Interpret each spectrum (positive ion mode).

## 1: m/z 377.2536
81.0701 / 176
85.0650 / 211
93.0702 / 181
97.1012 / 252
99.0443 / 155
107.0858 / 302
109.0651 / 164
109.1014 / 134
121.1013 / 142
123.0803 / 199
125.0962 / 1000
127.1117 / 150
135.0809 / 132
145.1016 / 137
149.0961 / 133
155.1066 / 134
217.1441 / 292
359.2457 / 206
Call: Best ion formula, uncertain: C19H37O7+. Observed at 223 s.
Fragment ions: 217.1441 = C11H21O4+; 155.1066 = C9H15O2+; 149.0961 = C10H13O+; 145.1016 = C11H13+; 135.0809 = C9H11O+; 127.1117 = C8H15O+; 125.0962 = C8H13O+; 123.0803 = C8H11O+; 121.1013 = C9H13+; 109.1014 = C8H13+; 109.0651 = C7H9O+; 107.0858 = C8H11+; 99.0443 = C5H7O2+; 97.1012 = C7H13+; 93.0702 = C7H9+; 85.0650 = C5H9O+; 81.0701 = C6H9+

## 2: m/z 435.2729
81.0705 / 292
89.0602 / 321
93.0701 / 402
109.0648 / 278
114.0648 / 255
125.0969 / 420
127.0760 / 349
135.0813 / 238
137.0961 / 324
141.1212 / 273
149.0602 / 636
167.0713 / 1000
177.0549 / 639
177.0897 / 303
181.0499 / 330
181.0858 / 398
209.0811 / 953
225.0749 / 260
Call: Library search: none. Formula: undetermined. By mass alone: 137.0961 C9H13O+, 127.0760 C7H11O2+, 109.0648 C7H9O+, 93.0701 C7H9+, 89.0602 C4H9O2+, 81.0705 C6H9+. Often a marker: 89.0602 (polyethylene glycol unit); isomers are possible. Observed at 223 s.

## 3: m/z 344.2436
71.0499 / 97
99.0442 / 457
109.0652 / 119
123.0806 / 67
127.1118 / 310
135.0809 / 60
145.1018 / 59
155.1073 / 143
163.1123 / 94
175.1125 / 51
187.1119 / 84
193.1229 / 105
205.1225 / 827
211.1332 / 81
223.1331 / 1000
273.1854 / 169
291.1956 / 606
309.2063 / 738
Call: Likely formula C18H30O5 ([M+NH4]+, ion C18H34NO5+). (p = 0.91). Observed at 223 s.
Fragment ions: 309.2063 = C18H29O4+ (H2O + NH3 lost); 291.1956 = C18H27O3+ (2 H2O + NH3 lost); 273.1854 = C18H25O2+ (H9NO3 lost); 211.1332 = C12H19O3+; 187.1119 = C13H15O+; 175.1125 = C12H15O+; 163.1123 = C11H15O+; 155.1073 = C9H15O2+; 145.1018 = C11H13+; 135.0809 = C9H11O+; 127.1118 = C8H15O+; 123.0806 = C8H11O+; 109.0652 = C7H9O+; 99.0442 = C5H7O2+; 71.0499 = C4H7O+

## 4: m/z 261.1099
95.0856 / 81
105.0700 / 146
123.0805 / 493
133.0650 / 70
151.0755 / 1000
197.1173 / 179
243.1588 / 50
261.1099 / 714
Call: Best ion formula, uncertain: C13H18NaO4+. This ion alone may not settle the call. (p = 0.90). Observed at 226 s.
Fragment ions: 261.1099 = precursor; 197.1173 = C11H17O3+ (C2HNaO lost); 151.0755 = C9H11O2+; 133.0650 = C9H9O+; 123.0805 = C8H11O+; 105.0700 = C8H9+; 95.0856 = C7H11+

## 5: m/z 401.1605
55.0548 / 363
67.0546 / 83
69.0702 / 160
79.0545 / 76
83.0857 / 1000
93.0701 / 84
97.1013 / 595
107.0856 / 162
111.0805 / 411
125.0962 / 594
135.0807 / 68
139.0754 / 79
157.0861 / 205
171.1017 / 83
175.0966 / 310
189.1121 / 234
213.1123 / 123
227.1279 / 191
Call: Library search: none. Tentative formulas, best first: C22H25O7+, score 0.69. Assuming C22H25O7+: main product ions: 227.1279 C12H19O4+, 213.1123 C11H17O4+, 189.1121 C9H17O4+, 175.0966 C8H15O4+, 171.1017 C9H15O3+, 157.0861 C8H13O3+, 139.0754 C8H11O2+, 135.0807 C9H11O+, 125.0962 C8H13O+, 111.0805 C7H11O+, 107.0856 C8H11+, 97.1013 C7H13+, 93.0701 C7H9+, 83.0857 C6H11+, 79.0545 C6H7+, 69.0702 C5H9+, 67.0546 C5H7+, 55.0548 C4H7+. Observed at 226 s.

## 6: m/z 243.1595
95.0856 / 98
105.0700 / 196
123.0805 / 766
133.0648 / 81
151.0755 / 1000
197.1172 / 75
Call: Likely formula C13H22O4 ([M+H]+, ion C13H23O4+). Some main peaks are unassigned, so the spectrum may be mixed. Observed at 226 s.

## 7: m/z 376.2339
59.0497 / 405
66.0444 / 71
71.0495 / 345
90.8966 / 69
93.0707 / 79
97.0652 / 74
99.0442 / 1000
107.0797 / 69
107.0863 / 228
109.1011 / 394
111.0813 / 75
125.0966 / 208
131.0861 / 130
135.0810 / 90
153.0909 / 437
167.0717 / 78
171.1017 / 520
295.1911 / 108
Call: Likely formula C18H30O7 ([M+NH4]+, ion C18H34NO7+). This scan alone may not settle the call. (p = 0.77). Observed at 227 s.
Fragment ions: 295.1911 = C17H27O4+ (CH7NO3 lost); 171.1017 = C9H15O3+; 153.0909 = C9H13O2+; 135.0810 = C9H11O+; 131.0861 = C10H11+; 125.0966 = C8H13O+; 111.0813 = C7H11O+; 109.1011 = C8H13+; 107.0863 = C8H11+; 99.0442 = C5H7O2+; 97.0652 = C6H9O+; 93.0707 = C7H9+; 71.0495 = C4H7O+; 59.0497 = C3H7O+

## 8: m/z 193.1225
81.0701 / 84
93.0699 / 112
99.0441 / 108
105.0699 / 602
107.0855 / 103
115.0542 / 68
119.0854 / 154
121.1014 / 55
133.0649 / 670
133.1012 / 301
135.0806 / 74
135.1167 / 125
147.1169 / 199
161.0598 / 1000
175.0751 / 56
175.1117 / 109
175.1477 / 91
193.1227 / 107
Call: The ion is C12H17O2+. (p = 0.99). Observed at 227 s.
Fragment ions: 193.1227 = precursor; 175.1117 = C12H15O+ (H2O lost); 147.1169 = C11H15+ (CH2O2 lost); 135.1167 = C10H15+ (C2H2O2 lost); 135.0806 = C9H11O+ (C3H6O lost); 133.1012 = C10H13+ (C2H4O2 lost); 133.0649 = C9H9O+ (C3H8O lost); 121.1014 = C9H13+ (C3H4O2 lost); 119.0854 = C9H11+ (C3H6O2 lost); 115.0542 = C9H7+ (C3H10O2 lost); 107.0855 = C8H11+ (C4H6O2 lost); 105.0699 = C8H9+ (C4H8O2 lost); 99.0441 = C5H7O2+ (C7H10 lost); 93.0699 = C7H9+; 81.0701 = C6H9+

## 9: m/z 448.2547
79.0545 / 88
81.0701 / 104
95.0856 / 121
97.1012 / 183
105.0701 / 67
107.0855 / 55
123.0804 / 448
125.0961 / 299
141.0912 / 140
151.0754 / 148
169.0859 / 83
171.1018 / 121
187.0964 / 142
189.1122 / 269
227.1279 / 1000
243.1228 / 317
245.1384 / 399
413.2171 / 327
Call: Best ion formula, uncertain: C21H38NO9+. Observed at 227 s.
Fragment ions: 413.2171 = C21H33O8+ (H2O + NH3 lost); 245.1384 = C12H21O5+; 243.1228 = C12H19O5+; 227.1279 = C12H19O4+; 189.1122 = C9H17O4+; 187.0964 = C9H15O4+; 171.1018 = C9H15O3+; 169.0859 = C9H13O3+; 151.0754 = C9H11O2+; 141.0912 = C8H13O2+; 125.0961 = C8H13O+; 123.0804 = C8H11O+; 107.0855 = C8H11+; 105.0701 = C8H9+; 97.1012 = C7H13+; 95.0856 = C7H11+; 81.0701 = C6H9+; 79.0545 = C6H7+

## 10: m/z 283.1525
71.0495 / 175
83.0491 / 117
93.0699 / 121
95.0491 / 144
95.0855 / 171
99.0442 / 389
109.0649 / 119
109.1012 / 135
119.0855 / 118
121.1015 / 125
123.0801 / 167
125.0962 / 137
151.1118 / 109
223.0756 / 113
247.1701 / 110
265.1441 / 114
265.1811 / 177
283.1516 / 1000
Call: Best ion formula, uncertain: C13H24NaO5+. This ion alone may not settle the call. (p = 0.73). Observed at 227 s.
Fragment ions: 283.1516 = precursor; 151.1118 = C10H15O+; 125.0962 = C8H13O+; 123.0801 = C8H11O+; 121.1015 = C9H13+; 119.0855 = C9H11+; 109.1012 = C8H13+; 109.0649 = C7H9O+; 99.0442 = C5H7O2+; 95.0855 = C7H11+; 95.0491 = C6H7O+; 93.0699 = C7H9+; 83.0491 = C5H7O+; 71.0495 = C4H7O+

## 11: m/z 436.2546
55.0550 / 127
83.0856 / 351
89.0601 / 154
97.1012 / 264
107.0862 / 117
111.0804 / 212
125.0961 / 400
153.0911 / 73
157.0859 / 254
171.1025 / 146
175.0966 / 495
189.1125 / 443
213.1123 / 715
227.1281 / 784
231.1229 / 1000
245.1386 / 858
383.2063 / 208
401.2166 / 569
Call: Best ion formula, uncertain: C20H38NO9+. Observed at 228 s.
Fragment ions: 401.2166 = C20H33O8+ (H2O + NH3 lost); 383.2063 = C20H31O7+ (2 H2O + NH3 lost); 245.1386 = C12H21O5+; 231.1229 = C11H19O5+; 227.1281 = C12H19O4+; 213.1123 = C11H17O4+; 189.1125 = C9H17O4+; 175.0966 = C8H15O4+; 171.1025 = C9H15O3+; 157.0859 = C8H13O3+; 153.0911 = C9H13O2+; 125.0961 = C8H13O+; 111.0804 = C7H11O+; 107.0862 = C8H11+; 97.1012 = C7H13+; 89.0601 = C4H9O2+; 83.0856 = C6H11+; 55.0550 = C4H7+

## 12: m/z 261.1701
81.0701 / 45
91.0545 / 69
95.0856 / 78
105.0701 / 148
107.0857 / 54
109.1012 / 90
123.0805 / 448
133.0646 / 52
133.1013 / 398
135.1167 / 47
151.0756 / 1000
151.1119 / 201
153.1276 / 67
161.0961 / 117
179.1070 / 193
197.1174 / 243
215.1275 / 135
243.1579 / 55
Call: Likely formula C13H24O5 ([M+H]+, ion C13H25O5+). (p = 0.86). Observed at 228 s.
Fragment ions: 215.1275 = C11H19O4+ (C2H6O lost); 197.1174 = C11H17O3+ (C2H8O2 lost); 179.1070 = C11H15O2+ (C2H10O3 lost); 161.0961 = C11H13O+; 153.1276 = C10H17O+; 151.1119 = C10H15O+; 135.1167 = C10H15+; 133.1013 = C10H13+; 133.0646 = C9H9O+; 123.0805 = C8H11O+; 109.1012 = C8H13+; 107.0857 = C8H11+; 105.0701 = C8H9+; 95.0856 = C7H11+; 91.0545 = C7H7+; 81.0701 = C6H9+

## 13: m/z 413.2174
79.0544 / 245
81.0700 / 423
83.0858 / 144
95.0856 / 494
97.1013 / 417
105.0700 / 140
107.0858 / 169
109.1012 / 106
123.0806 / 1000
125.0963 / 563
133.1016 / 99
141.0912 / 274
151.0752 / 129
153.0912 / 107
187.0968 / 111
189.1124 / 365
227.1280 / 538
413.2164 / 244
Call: Best ion formula, uncertain: C21H33O8+. This ion alone may not settle the call. (p = 0.82). Observed at 228 s.
Fragment ions: 413.2164 = precursor; 227.1280 = C12H19O4+; 189.1124 = C9H17O4+; 187.0968 = C9H15O4+; 153.0912 = C9H13O2+; 151.0752 = C9H11O2+; 141.0912 = C8H13O2+; 133.1016 = C10H13+; 125.0963 = C8H13O+; 123.0806 = C8H11O+; 109.1012 = C8H13+; 107.0858 = C8H11+; 105.0700 = C8H9+; 97.1013 = C7H13+; 95.0856 = C7H11+; 83.0858 = C6H11+; 81.0700 = C6H9+; 79.0544 = C6H7+

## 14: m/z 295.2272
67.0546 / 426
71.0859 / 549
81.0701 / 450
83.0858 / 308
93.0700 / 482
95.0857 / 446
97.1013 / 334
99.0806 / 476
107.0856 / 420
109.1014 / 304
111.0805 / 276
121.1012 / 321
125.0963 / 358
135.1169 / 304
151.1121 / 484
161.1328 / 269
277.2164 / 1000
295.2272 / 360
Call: Likely formula C18H30O3 ([M+H]+, ion C18H31O3+). (p = 0.95). Observed at 229 s.
Fragment ions: 295.2272 = precursor; 277.2164 = C18H29O2+ (H2O lost); 161.1328 = C12H17+; 151.1121 = C10H15O+; 135.1169 = C10H15+; 125.0963 = C8H13O+; 121.1012 = C9H13+; 111.0805 = C7H11O+; 109.1014 = C8H13+; 107.0856 = C8H11+; 99.0806 = C6H11O+; 97.1013 = C7H13+; 95.0857 = C7H11+; 93.0700 = C7H9+; 83.0858 = C6H11+; 81.0701 = C6H9+; 71.0859 = C5H11+; 67.0546 = C5H7+

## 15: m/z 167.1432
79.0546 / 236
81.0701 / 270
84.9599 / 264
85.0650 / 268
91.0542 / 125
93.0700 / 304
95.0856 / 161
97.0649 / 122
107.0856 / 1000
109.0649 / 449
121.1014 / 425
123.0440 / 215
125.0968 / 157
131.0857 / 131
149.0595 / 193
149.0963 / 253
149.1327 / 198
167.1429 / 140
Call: Likely formula C11H18O ([M+H]+, ion C11H19O+). (p = 0.82). Observed at 229 s.
Candidates for C11H18O [M+H]+, with the chance of each: Nopol, CC1(C)C2CC=C(CCO)C1C2: 12%; none of these: 88%
Fragment ions: 167.1429 = precursor; 149.1327 = C11H17+ (H2O lost); 125.0968 = C8H13O+ (C3H6 lost); 121.1014 = C9H13+ (C2H6O lost); 109.0649 = C7H9O+ (C4H10 lost); 107.0856 = C8H11+ (C3H8O lost); 97.0649 = C6H9O+ (C5H10 lost); 95.0856 = C7H11+ (C4H8O lost); 93.0700 = C7H9+ (C4H10O lost); 91.0542 = C7H7+ (C4H12O lost); 85.0650 = C5H9O+ (C6H10 lost); 81.0701 = C6H9+ (C5H10O lost); 79.0546 = C6H7+ (C5H12O lost)

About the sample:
Sample origin: Homo sapiens
Mass spectrometer: Q Exactive
Material: skin swab
Title: Pharm vs Control Skin study
Tags: Skin, Metabolomics, Drugs
Repository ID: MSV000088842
